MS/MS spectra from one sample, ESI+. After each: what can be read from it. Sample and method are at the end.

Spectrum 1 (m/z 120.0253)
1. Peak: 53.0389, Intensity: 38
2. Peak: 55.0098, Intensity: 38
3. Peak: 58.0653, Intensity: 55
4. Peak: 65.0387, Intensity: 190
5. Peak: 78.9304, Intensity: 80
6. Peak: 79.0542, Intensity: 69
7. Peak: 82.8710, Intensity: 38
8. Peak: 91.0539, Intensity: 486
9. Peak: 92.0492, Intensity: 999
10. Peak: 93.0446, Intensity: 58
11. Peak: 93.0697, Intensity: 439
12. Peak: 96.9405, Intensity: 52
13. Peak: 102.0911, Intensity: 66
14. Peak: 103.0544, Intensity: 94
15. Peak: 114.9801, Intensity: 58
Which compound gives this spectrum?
Unassigned. RT = 728 s

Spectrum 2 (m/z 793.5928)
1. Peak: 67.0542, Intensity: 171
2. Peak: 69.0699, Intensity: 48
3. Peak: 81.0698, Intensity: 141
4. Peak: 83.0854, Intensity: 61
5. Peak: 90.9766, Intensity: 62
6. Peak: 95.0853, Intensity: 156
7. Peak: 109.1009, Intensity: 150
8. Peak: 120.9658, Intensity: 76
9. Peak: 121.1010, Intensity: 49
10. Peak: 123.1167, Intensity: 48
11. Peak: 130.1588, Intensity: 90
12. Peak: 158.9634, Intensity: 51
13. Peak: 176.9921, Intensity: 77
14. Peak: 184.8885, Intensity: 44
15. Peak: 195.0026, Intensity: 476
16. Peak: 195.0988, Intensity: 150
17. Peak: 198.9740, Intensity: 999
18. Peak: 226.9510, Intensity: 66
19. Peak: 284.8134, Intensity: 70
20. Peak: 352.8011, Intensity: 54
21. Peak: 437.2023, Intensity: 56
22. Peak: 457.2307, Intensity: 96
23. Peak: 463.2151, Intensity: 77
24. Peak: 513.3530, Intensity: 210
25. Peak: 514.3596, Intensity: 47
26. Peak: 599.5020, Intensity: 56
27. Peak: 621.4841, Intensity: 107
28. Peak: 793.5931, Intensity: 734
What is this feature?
Tentative composition C48H82NaO7+. This scan alone may not settle the call. RT = 725 s

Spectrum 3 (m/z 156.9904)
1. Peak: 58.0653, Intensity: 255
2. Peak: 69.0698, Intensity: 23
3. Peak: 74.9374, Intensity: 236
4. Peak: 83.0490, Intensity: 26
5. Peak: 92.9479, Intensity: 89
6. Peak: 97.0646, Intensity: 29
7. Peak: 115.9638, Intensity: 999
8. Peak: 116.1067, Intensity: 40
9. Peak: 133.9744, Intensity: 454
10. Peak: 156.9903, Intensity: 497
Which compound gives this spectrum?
Likely inorganic or metal-containing ion. RT = 727 s

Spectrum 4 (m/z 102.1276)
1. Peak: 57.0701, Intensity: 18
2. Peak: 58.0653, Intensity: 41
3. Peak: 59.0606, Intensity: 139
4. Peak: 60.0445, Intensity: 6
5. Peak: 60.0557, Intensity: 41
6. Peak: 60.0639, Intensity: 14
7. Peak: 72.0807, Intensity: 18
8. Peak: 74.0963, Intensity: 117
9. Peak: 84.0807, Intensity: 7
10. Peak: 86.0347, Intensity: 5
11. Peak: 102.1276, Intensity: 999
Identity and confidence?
The ion is C6H16N+. RT = 725 s

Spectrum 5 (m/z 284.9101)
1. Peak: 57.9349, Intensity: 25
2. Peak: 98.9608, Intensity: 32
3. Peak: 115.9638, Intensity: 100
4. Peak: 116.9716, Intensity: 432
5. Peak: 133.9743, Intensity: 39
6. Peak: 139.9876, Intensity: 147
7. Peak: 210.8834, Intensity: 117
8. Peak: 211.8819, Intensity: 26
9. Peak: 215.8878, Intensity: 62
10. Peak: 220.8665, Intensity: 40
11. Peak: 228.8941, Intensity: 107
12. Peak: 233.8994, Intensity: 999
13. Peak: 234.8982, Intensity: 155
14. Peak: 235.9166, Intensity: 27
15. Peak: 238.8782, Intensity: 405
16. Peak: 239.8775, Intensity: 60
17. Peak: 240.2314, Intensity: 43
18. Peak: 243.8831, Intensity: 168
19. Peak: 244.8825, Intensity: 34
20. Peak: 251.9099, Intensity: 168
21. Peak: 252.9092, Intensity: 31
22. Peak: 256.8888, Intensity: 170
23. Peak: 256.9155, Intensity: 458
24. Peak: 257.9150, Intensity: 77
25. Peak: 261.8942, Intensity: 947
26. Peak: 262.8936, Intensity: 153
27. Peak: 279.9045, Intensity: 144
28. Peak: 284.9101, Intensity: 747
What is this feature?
Likely inorganic or metal-containing ion. RT = 728 s

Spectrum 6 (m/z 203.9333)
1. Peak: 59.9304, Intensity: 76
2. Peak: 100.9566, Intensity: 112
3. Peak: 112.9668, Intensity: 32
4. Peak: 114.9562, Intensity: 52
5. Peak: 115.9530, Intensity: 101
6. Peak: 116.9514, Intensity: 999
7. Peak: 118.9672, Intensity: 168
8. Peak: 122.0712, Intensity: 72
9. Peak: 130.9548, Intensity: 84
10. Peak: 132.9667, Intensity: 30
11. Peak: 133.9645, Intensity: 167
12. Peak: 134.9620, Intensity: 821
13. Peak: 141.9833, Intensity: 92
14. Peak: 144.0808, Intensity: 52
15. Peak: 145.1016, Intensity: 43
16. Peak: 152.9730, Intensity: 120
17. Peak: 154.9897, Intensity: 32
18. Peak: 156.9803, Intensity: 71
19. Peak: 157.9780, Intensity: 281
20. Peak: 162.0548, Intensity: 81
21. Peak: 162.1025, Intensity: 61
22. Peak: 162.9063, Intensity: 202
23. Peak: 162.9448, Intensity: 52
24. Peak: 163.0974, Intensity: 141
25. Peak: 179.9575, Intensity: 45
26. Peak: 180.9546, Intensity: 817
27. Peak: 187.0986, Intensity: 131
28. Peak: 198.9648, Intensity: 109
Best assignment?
No confident match or formula. RT = 726 s

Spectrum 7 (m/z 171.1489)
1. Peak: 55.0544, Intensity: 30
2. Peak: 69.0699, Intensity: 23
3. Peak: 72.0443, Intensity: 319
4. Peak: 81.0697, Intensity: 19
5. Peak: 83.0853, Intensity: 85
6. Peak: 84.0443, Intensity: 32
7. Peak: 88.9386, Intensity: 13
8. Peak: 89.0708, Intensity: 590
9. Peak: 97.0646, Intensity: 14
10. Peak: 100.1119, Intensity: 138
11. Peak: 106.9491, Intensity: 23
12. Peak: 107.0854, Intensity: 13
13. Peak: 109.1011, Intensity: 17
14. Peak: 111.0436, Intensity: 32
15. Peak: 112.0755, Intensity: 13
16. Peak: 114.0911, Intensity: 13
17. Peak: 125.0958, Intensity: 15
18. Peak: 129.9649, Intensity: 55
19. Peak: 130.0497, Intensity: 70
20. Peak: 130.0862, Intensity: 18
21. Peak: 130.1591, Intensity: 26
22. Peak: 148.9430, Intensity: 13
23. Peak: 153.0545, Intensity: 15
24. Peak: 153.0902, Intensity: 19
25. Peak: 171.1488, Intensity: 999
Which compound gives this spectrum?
Fragment formulas: 100.1119 C6H14N+, 89.0708 C3H9N2O+, 84.0443 C4H6NO+, 83.0853 C6H11+, 72.0443 C3H6NO+, 55.0544 C4H7+. Tentatively 3-Cyclohexyl-1,1-dimethylurea, CN(C)C(=O)NC1CCCCC1 (C9H18N2O, [M+H]+). RT = 727 s.
Possible structures for C9H18N2O [M+H]+ (probability): 3-Cyclohexyl-1,1-dimethylurea, CN(C)C(=O)NC1CCCCC1: 63%; none of these: 37%

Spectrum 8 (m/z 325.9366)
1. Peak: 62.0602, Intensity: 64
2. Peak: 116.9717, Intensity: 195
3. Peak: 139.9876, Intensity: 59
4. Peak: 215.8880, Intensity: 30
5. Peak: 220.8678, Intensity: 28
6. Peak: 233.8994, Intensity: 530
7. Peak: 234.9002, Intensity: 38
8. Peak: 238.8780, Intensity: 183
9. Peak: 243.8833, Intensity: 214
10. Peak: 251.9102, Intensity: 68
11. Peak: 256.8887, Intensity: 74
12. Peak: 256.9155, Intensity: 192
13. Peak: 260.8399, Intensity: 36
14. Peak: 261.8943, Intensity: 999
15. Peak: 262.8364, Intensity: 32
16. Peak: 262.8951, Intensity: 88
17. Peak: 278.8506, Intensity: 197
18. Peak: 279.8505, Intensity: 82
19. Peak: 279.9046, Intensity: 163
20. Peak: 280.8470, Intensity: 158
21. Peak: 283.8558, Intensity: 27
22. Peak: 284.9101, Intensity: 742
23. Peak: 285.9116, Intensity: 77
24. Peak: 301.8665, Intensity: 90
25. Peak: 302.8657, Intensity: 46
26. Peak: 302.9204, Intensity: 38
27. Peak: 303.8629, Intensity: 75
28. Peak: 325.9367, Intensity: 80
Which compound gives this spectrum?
Likely inorganic or metal-containing ion. RT = 727 s

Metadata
Organism: Alternaria
Instrument: Q Exactive
Study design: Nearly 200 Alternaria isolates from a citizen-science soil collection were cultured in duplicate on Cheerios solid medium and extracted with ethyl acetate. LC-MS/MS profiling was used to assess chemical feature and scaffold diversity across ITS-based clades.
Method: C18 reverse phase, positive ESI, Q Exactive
Extract: ethyl acetate
Time: 3 weeks
Material: fungal culture extract
Data set: Chemical and Genetic Fungal Diversity
Tags: LCMS, ALTERNARIA
Repository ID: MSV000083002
